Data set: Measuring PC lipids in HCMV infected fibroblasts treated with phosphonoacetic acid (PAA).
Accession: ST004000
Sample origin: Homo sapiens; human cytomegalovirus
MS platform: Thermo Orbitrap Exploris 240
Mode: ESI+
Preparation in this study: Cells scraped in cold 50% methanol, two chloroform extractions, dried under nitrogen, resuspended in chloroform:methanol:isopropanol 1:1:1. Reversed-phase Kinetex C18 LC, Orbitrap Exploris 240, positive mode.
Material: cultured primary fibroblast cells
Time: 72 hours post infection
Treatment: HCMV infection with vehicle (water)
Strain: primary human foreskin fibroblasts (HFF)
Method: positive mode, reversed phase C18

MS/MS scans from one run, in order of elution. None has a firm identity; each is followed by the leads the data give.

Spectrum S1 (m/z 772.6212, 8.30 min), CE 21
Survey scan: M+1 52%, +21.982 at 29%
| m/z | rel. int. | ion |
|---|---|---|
| 772.6219 | 79 | C44H87NO7P+ precursor |
| 631.5643 | 2 |  |
| 184.0732 | 100 | C5H15NO4P+ |
Call: Ion C44H87NO7P+, likely [M+H]+ of C44H86NO7P; structure open. Class: Glycerophospholipids. Estimated probability 0.72.

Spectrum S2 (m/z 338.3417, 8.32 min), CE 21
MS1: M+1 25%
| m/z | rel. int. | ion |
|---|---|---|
| 338.3416 | 100 | C22H44NO+ precursor |
| 321.3154 | 1 | C22H41O+ (loss of NH3) |
| 303.3043 | 1 | C22H39+ (loss of H2O + NH3) |
| 256.2633 | 7 | C16H34NO+ (loss of C6H10) |
| 111.1168 | 1 | C8H15+ |
| 97.1013 | 1 | C7H13+ |
| 83.0856 | 1 | C6H11+ |
| 71.0855 | 1 | C5H11+ |
Call: Ion C22H44NO+, likely [M+H]+ of C22H43NO; structure open. Estimated probability 0.74.
Candidates for C22H43NO [M+H]+, with the chance of each: N-cyclohexylhexadecanamide, CCCCCCCCCCCCCCCC(=O)NC1CCCCC1 (0.11) | something else (0.89)

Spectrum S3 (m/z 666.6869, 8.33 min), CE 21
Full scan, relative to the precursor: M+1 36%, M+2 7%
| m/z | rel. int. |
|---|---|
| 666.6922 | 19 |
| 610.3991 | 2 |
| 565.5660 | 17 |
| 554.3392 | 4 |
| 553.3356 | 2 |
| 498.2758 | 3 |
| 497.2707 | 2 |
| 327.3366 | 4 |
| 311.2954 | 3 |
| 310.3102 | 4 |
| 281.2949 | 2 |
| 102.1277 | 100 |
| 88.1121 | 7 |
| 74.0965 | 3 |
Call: Candidate ion formulas, none certain: C42H88N3O2+ (score 0.36, explains 63%).

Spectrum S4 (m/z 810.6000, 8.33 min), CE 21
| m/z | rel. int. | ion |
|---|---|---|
| 810.5981 | 100 | C44H86NNaO8P+ precursor |
| 792.6708 | 68 |  |
| 751.5816 | 27 |  |
| 751.5195 | 19 |  |
| 750.5747 | 6 |  |
| 648.6291 | 8 | C42H82NO3+ |
| 630.6177 | 36 | C42H80NO2+ |
| 627.5887 | 27 |  |
| 627.5305 | 29 | C39H72NaO4+ |
| 626.5833 | 6 | C40H77NNaO2+ |
| 614.6237 | 4 | C42H80NO+ |
| 612.6077 | 13 | C42H78NO+ |
| 605.5507 | 7 | C39H73O4+ |
| 600.6070 | 4 |  |
| 282.2791 | 2 |  |
| 280.2630 | 8 | C18H34NO+ |
| 264.2688 | 18 | C18H34N+ |
| 262.2528 | 57 | C18H32N+ |
| 250.2533 | 4 | C17H32N+ |
| 184.0733 | 54 |  |
| 146.9818 | 26 | C2H5NaO4P+ |
| 86.0963 | 12 | C5H12N+ |
Call: The ion is C44H86NNaO8P+. This scan alone may not settle the call. Estimated probability 0.91. The spectrum may be mixed.

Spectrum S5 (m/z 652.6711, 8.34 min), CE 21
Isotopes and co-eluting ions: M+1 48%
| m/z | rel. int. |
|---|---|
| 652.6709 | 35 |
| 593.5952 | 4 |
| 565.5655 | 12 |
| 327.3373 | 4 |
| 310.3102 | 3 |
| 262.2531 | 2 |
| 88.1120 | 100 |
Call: Candidate ion formulas, none certain: C41H86N3O2+ (score 0.61, explains 65%). If C41H86N3O2+: peaks explained: 565.5655 C36H73N2O2+, 88.1120 C5H14N+.

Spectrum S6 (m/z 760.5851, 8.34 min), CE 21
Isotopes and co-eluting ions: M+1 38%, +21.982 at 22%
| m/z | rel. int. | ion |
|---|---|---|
| 760.5831 | 75 | C42H83NO8P+ precursor |
| 184.0732 | 100 | C5H15NO4P+ |
Call: Ion C42H83NO8P+, likely [M+H]+ of C42H82NO8P; structure open. Class: Glycerophospholipids. Estimated probability 0.83.

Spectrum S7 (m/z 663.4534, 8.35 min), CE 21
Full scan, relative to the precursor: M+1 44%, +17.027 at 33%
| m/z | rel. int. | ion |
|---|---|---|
| 663.4532 | 100 | C42H64O4P+ precursor |
| 608.3939 | 2 |  |
| 607.3907 | 49 | C38H56O4P+ (loss of C4H8) |
| 552.3318 | 2 |  |
| 551.3280 | 59 | C34H48O4P+ |
| 496.2687 | 2 |  |
| 495.2656 | 50 | C30H40O4P+ |
| 439.2033 | 6 | C26H32O4P+ |
Call: Likely Tris(2,4-di-tert-butylphenyl)phosphate, CC(C)(C)c1ccc(OP(=O)(Oc2ccc(C(C)(C)C)cc2C(C)(C)C)Oc2ccc(C(C)(C)C)cc2C(C)(C)C)c(C(C)(C)C)c1 (C42H63O4P, [M+H]+). Estimated probability 0.81.
Candidates for C42H63O4P [M+H]+, with the chance of each: Tris(2,4-di-tert-butylphenyl)phosphate, CC(C)(C)c1ccc(OP(=O)(Oc2ccc(C(C)(C)C)cc2C(C)(C)C)Oc2ccc(C(C)(C)C)cc2C(C)(C)C)c(C(C)(C)C)c1 (0.81) | something else (0.19)

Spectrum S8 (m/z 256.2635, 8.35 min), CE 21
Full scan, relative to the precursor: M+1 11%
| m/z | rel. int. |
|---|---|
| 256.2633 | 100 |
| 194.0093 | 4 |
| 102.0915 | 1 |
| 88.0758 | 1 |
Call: Tentative composition C16H34NO+. May be an in-source fragment.

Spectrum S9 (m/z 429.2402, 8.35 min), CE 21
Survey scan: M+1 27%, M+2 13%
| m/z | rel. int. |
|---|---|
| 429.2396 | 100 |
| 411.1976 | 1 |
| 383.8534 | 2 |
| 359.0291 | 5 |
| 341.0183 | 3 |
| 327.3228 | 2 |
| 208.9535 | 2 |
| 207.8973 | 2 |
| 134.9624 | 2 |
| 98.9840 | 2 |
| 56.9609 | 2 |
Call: Reads as siloxane background ion. This scan alone may not settle the call. Estimated probability 0.93.

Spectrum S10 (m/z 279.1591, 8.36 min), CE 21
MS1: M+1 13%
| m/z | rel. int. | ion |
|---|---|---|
| 279.1587 | 6 | C16H23O4+ precursor |
| 167.0339 | 33 | C8H7O4+ |
| 149.0232 | 100 | C8H5O3+ |
| 71.0855 | 9 | C5H11+ |
| 57.0699 | 6 | C4H9+ |
Call: Tentatively MEHP, CCCCC(CC)COC(=O)c1ccccc1C(=O)O (C16H22O4, [M+H]+). Estimated probability 0.67.
Candidates for C16H22O4 [M+H]+, with the chance of each: MEHP, CCCCC(CC)COC(=O)c1ccccc1C(=O)O (0.67) | Octyl hydrogen phthalate, CCCCCCCCOC(=O)c1ccccc1C(=O)O (0.04) | something else (0.29)

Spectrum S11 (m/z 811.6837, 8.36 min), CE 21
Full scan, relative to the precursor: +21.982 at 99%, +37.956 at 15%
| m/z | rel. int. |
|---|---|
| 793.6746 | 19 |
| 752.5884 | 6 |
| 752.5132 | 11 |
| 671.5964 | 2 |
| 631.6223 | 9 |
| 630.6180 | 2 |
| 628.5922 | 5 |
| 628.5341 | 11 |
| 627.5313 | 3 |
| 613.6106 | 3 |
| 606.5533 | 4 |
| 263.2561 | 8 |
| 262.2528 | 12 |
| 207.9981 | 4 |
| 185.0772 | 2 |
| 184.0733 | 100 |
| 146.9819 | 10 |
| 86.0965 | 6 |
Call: Neutral losses: H2O to 793.6746.

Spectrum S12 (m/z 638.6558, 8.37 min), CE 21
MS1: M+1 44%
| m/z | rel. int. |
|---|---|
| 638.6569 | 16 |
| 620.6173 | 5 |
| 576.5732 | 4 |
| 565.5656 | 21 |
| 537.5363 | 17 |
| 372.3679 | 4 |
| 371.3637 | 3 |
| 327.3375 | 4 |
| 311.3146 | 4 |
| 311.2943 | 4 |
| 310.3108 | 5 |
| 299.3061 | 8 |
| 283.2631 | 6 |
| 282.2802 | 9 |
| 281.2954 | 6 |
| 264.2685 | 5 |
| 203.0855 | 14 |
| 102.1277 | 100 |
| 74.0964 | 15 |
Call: Candidate ion formulas, none certain: C40H84N3O2+ (score 0.63, explains 80%). If C40H84N3O2+: peaks explained: 565.5656 C36H73N2O2+, 537.5363 C34H69N2O2+, 311.2943 C20H39O2+, 310.3108 C20H40NO+, 299.3061 C18H39N2O+, 283.2631 C18H35O2+, 281.2954 C18H37N2+, 264.2685 C18H34N+, 102.1277 C6H16N+, 74.0964 C4H12N+.

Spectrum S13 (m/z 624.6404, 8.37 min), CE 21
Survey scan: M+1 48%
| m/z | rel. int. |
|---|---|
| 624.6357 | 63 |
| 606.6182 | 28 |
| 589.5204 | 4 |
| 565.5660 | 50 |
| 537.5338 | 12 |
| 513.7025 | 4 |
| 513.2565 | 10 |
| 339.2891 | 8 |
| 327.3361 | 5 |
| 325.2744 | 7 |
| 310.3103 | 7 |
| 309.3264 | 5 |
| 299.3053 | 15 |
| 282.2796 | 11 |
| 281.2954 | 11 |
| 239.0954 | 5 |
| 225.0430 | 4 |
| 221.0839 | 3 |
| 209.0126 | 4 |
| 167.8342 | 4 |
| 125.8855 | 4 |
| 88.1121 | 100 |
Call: Candidate ion formulas, none certain: C39H82N3O2+ (score 0.38, explains 58%). Neutral losses: C3H9N to 565.5660.

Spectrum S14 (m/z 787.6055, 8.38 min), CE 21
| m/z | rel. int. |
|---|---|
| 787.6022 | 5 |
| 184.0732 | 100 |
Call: The ion is C44H85NO8P+. Class: Glycerophospholipids. The selected precursor is its M+1 isotope peak. Estimated probability 0.98. The spectrum may be mixed.

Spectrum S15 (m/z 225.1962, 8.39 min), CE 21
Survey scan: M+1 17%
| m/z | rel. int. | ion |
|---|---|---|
| 225.1960 | 100 | C13H25N2O+ precursor |
| 103.1329 | 1 |  |
| 102.1278 | 1 | C6H16N+ |
| 100.1120 | 5 | C6H14N+ |
| 86.9426 | 1 |  |
| 54.0815 | 1 |  |
Call: Ion C13H25N2O+, likely [M+H]+ of C13H24N2O; structure open. Estimated probability 0.72.
Candidates for C13H24N2O [M+H]+, with the chance of each: Dicyclohexylurea, O=C(NC1CCCCC1)NC1CCCCC1 (0.39) | something else (0.61)

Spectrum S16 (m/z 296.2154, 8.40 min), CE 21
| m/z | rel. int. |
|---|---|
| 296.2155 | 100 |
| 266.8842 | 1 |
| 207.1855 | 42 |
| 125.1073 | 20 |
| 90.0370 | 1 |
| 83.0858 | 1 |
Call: Candidate ion formulas, none certain: C16H30N3S+ (score 0.86, explains 78%). Top candidate: [M+H]+ of C16H29N3S. If C16H30N3S+: fragments: 207.1855 C13H23N2+, 125.1073 C7H13N2+.

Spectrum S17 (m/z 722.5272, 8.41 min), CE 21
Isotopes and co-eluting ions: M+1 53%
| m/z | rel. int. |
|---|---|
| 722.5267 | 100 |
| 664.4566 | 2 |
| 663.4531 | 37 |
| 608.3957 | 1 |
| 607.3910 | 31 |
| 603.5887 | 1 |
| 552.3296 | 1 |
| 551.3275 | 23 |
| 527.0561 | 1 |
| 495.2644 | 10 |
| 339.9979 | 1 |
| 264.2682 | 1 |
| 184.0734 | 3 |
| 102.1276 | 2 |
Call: Candidate ion formulas, none certain: C45H73NO4P+ (score 0.49, explains 78%). Neutral losses: C3H9N to 663.4531.

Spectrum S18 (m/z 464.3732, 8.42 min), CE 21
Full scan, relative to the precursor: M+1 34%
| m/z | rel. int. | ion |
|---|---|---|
| 464.3727 | 9 | C28H50NO4+ precursor |
| 391.2836 | 2 |  |
| 74.0964 | 100 | C4H12N+ |
Call: Tentative composition C28H50NO4+. Estimated probability 0.78.

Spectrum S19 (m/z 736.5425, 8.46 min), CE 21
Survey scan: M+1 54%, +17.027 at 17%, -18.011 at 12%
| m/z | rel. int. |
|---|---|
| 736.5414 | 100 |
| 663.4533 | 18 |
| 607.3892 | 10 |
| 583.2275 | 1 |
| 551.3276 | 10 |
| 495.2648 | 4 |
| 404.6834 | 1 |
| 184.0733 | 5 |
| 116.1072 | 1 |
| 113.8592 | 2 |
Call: Candidate ion formulas, none certain: C46H75NO4P+ (score 0.36, explains 81%).

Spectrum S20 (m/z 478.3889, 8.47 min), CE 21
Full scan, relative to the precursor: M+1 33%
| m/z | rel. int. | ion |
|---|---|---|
| 478.3885 | 8 | C29H52NO4+ precursor |
| 405.4340 | 2 |  |
| 381.6684 | 2 |  |
| 315.6578 | 2 |  |
| 308.2915 | 2 |  |
| 305.1883 | 2 |  |
| 302.1765 | 2 |  |
| 269.9454 | 2 |  |
| 101.9172 | 2 |  |
| 92.9737 | 2 |  |
| 88.1121 | 100 | C5H14N+ |
| 71.0855 | 5 | C5H11+ |
Call: Tentative composition C29H52NO4+. This scan alone may not settle the call. Estimated probability 0.89.

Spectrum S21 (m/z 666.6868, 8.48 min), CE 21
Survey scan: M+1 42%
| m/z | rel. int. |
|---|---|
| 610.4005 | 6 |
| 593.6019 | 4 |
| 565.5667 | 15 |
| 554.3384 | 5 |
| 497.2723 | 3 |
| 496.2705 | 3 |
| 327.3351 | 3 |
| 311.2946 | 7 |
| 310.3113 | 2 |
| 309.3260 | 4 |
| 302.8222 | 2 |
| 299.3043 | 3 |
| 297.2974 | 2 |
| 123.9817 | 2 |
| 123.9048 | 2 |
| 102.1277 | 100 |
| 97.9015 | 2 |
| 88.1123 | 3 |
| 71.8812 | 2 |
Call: Candidate ion formulas, none certain: C42H88N3O2+ (score 0.30, explains 46%).

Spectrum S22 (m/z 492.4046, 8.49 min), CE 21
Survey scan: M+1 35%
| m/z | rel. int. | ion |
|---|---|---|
| 492.4036 | 9 | C30H54NO4+ precursor |
| 102.1277 | 100 | C6H16N+ |
| 85.1013 | 5 | C6H13+ |
Call: Tentatively CCCCCCNC(=O)CCC(C)C1CCC2C3C(O)CC4CC(O)CCC4(C)C3CC(O)C12C (C30H53NO4, [M+H]+). Estimated probability 0.51.
Candidates for C30H53NO4 [M+H]+, with the chance of each: CCCCCCNC(=O)CCC(C)C1CCC2C3C(O)CC4CC(O)CCC4(C)C3CC(O)C12C (0.51) | CCCCCCNC(=O)CCC(C)C1CCC2C3C(O)C(O)C4CC(O)CCC4(C)C3CCC12C (in silico) (0.04) | something else (0.45)
